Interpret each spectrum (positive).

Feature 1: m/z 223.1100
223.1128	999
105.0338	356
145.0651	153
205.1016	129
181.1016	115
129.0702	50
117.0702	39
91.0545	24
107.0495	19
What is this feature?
Ion C16H15O+, likely [M+H]+ of C16H14O; structure open. Retention time: 10.0 min.
Peaks: 223.1128 C16H15O+ precursor; 205.1016 C16H13+ (loss of H2O); 181.1016 C14H13+ (loss of C2H2O); 145.0651 C10H9O+ (loss of C6H6); 129.0702 C10H9+ (loss of C6H6O); 117.0702 C9H9+ (loss of C7H6O); 107.0495 C7H7O+ (loss of C9H8); 105.0338 C7H5O+ (loss of C9H10); 91.0545 C7H7+ (loss of C9H8O)
Ranked candidates for C16H14O [M+H]+: Dypnone, CC(=CC(=O)c1ccccc1)c1ccccc1, p=0.07; 3-(4-methylphenyl)-1-phenylprop-2-en-1-one, Cc1ccc(C=CC(=O)c2ccccc2)cc1, p=0.07; 3-cyclohepta-1,3,6-trien-1-yl-1-phenylprop-2-en-1-one, O=C(C=CC1=CC=CCC=C1)c1ccccc1, p=0.07; 3-cyclohepta-1,4,6-trien-1-yl-1-phenylprop-2-en-1-one, O=C(C=CC1=CCC=CC=C1)c1ccccc1, p=0.03; not listed, p=0.76

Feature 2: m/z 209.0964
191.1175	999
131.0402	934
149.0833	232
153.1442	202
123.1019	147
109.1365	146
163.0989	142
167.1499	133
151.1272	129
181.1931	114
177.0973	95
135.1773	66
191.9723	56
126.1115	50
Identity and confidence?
Ion formula C15H13O+; adduct and structure open. This scan alone may not settle the call. Much of the strong signal is not assigned to this ion. Retention time: 10.1 min.

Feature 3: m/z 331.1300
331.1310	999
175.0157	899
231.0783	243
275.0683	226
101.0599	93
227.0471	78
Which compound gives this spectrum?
Tentative composition C15H24O6P+. Retention time: 10.8 min.
Peaks: 331.1310 C15H24O6P+ precursor; 275.0683 C11H16O6P+ (loss of C4H8); 231.0783 C10H16O4P+ (loss of C5H8O2); 227.0471 C10H12O4P+ (loss of C5H12O2); 175.0157 C6H8O4P+ (loss of C9H16O2); 101.0599 C5H9O2+
Ranked candidates for C15H23O6P [M+H]+: CCCCOP(=O)(OCC1(CO)COC1)Oc1ccccc1 (in silico), p=0.15; not listed, p=0.85

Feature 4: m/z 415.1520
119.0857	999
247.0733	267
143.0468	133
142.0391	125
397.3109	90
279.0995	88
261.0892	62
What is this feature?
By mass alone: 119.0857 C9H11+. Tentative formulas, best first: C19H28O8P+ (84% of fragment height); C24H24NaO5+ (86% of fragment height). Retention time: 11.0 min.

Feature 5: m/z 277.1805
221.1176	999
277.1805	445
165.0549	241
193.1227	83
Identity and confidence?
Ion C17H25O3+, likely [M+H]+ of C17H24O3; structure open. Retention time: 11.4 min.
Peaks: 277.1805 C17H25O3+ precursor; 221.1176 C13H17O3+ (loss of C4H8); 193.1227 C12H17O2+ (loss of C5H8O); 165.0549 C9H9O3+ (loss of C8H16)

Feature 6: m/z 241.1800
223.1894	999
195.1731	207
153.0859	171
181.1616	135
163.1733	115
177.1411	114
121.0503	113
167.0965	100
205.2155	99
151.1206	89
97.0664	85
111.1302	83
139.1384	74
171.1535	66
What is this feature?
Ion formula C14H25O3+; adduct and structure open. This scan alone may not settle the call. Much of the strong signal is not assigned to this ion. Retention time: 9.7 min.

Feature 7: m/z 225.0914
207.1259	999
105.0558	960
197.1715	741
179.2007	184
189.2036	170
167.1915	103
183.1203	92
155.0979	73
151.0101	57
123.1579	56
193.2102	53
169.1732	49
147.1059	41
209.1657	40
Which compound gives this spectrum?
Ion formula C15H13O2+; adduct and structure open. This scan alone may not settle the call. Much of the strong signal is not assigned to this ion. Retention time: 10.1 min.

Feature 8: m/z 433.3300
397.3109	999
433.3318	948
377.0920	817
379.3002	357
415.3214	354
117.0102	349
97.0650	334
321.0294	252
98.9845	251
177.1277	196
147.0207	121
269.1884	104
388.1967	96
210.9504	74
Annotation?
Tentative composition C27H45O4+. Retention time: 10.6 min.
Peaks: 433.3318 C27H45O4+ precursor; 415.3214 C27H43O3+ (loss of H2O); 397.3109 C27H41O2+ (loss of 2 H2O); 379.3002 C27H39O+ (loss of 3 H2O); 177.1277 C12H17O+; 97.0650 C6H9O+

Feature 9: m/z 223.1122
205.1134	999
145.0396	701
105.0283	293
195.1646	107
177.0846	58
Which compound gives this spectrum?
Ion formula C16H15O+; adduct and structure open. This scan alone may not settle the call. Much of the strong signal is not assigned to this ion. Retention time: 11.1 min.

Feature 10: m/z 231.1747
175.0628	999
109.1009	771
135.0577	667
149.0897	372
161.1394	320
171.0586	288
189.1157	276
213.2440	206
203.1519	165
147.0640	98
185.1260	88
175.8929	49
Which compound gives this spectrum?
Ion formula C16H23O+; adduct and structure open. This scan alone may not settle the call. Much of the strong signal is not assigned to this ion. Retention time: 10.7 min.

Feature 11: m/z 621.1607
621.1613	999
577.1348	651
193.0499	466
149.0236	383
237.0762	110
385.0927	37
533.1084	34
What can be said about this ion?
Tentative composition C32H29O13+. This ion alone may not settle the call. Retention time: 9.8 min.
Peaks: 621.1613 C32H29O13+ precursor; 577.1348 C30H25O12+ (loss of C2H4O); 533.1084 C28H21O11+ (loss of C4H8O2); 385.0927 C20H17O8+; 237.0762 C12H13O5+; 193.0499 C10H9O4+; 149.0236 C8H5O3+

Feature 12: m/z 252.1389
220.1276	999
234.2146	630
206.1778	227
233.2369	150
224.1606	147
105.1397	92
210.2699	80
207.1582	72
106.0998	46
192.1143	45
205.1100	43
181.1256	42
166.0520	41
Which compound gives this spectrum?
Ion formula C17H18NO+; adduct and structure open. This scan alone may not settle the call. Much of the strong signal is not assigned to this ion. Retention time: 10.2 min.

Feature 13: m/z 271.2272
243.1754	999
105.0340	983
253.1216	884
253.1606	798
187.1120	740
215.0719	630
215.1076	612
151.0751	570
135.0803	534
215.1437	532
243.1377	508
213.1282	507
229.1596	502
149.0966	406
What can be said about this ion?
No confident match or formula. Retention time: 11.1 min.

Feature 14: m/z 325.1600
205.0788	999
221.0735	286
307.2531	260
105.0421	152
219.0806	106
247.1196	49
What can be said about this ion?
Ion formula C24H21O+; adduct and structure open. This scan alone may not settle the call. Much of the strong signal is not assigned to this ion. Retention time: 11.1 min.

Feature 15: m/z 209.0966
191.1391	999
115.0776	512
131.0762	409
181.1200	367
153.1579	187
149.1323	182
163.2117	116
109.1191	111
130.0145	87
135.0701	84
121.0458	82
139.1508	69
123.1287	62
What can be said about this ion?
Tentative composition C15H13O+. This scan alone may not settle the call. Much of the strong signal is not assigned to this ion. Retention time: 11.1 min.

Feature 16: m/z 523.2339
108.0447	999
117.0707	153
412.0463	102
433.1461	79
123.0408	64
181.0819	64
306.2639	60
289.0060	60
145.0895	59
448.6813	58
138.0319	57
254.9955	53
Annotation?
By mass alone: 117.0707 C9H9+, 108.0447 C6H6NO+. Retention time: 10.2 min.

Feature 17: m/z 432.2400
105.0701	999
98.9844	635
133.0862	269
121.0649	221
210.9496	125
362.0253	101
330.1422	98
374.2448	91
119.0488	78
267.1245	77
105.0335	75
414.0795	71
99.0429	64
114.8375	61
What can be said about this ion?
Tentative composition C25H30N5O2+. Retention time: 9.6 min.
Peaks: 267.1245 C15H15N4O+ (loss of C10H15NO); 121.0649 C8H9O+; 119.0488 C8H7O+; 105.0701 C8H9+; 105.0335 C7H5O+

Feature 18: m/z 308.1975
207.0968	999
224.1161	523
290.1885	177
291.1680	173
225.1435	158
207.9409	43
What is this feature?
Ion formula C16H26N3O3+; adduct and structure open. This scan alone may not settle the call. Retention time: 11.3 min.

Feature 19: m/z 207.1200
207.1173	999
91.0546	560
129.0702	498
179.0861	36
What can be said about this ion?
Tentative formulas, best first: C13H19S+ (64% of fragment height). If C13H19S+: fragments: 129.0702 C10H9+, 91.0546 C7H7+. Retention time: 11.5 min.

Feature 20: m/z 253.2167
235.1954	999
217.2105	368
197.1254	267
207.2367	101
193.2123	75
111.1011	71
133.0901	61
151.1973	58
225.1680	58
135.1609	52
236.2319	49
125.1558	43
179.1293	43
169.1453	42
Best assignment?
Ion formula C16H29O2+; adduct and structure open. This scan alone may not settle the call. Much of the strong signal is not assigned to this ion. Retention time: 11.3 min.

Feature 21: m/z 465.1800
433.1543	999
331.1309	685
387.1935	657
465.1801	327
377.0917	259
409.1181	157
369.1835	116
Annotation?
Precursor loses CH4O to 433.1543, C4H8 to 409.1181. Tentative formulas, best first: C21H29N4O6S+ (93% of fragment height). Retention time: 10.1 min.

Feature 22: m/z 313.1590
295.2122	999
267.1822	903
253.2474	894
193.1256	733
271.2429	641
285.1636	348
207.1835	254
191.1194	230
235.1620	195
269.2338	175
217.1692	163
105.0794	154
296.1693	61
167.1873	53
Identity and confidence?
Ion formula C23H21O+; adduct and structure open. This scan alone may not settle the call. Much of the strong signal is not assigned to this ion. Retention time: 11.2 min.

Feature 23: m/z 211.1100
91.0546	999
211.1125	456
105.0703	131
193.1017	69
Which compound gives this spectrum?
Tentative formulas, best first: C8H20O4P+ (69% of fragment height); C13H16NaO+ (82% of fragment height). The first would be C8H19O4P as [M+H]+. If C8H20O4P+: main product ions: 105.0703 C8H9+, 91.0546 C7H7+. Retention time: 11.5 min.

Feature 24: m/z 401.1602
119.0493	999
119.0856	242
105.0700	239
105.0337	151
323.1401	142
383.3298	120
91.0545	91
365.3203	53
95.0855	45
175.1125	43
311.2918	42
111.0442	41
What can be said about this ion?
By mass alone: 119.0856 C9H11+, 105.0700 C8H9+, 91.0545 C7H7+. Retention time: 9.6 min.

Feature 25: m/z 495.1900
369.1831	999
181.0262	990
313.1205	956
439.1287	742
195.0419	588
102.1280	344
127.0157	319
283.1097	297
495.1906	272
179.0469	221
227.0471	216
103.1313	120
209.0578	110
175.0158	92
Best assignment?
Precursor loses C4H8 to 439.1287. By mass alone: 102.1280 C6H16N+. Retention time: 11.5 min.

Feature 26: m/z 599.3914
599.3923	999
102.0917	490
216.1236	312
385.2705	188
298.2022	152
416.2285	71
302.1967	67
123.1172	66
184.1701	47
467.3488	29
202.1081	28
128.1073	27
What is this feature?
By mass alone: 128.1073 C7H14NO+, 123.1172 C9H15+, 102.0917 C5H12NO+. Tentative formulas, best first: C31H55N2O9+ (100% of fragment height). Retention time: 9.5 min.

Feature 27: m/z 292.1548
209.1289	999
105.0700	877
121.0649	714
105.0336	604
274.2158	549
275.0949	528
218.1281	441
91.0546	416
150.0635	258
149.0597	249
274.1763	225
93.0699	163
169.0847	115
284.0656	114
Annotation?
By mass alone: 105.0700 C8H9+, 93.0699 C7H9+, 91.0546 C7H7+. Retention time: 10.7 min.

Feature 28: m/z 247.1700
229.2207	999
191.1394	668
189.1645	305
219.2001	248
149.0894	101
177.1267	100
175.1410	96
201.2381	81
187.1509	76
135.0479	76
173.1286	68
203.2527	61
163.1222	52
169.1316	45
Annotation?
Ion formula C16H23O2+; adduct and structure open. This scan alone may not settle the call. Much of the strong signal is not assigned to this ion. Retention time: 11.0 min.

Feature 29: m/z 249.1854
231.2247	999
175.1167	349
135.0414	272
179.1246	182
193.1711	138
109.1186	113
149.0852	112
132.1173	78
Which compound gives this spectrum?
Ion formula C16H25O2+; adduct and structure open. This scan alone may not settle the call. Much of the strong signal is not assigned to this ion. Retention time: 10.7 min.

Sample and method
Species: Homo sapiens
Instrument: LTQ Orbitrap Velos
Treatment: icMERS-CoV infection
Method: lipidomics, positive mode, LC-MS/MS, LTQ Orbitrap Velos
Extract: MPLEx chloroform/methanol, lipid phase
Material: primary human airway epithelial cells
Time: 48 h
Data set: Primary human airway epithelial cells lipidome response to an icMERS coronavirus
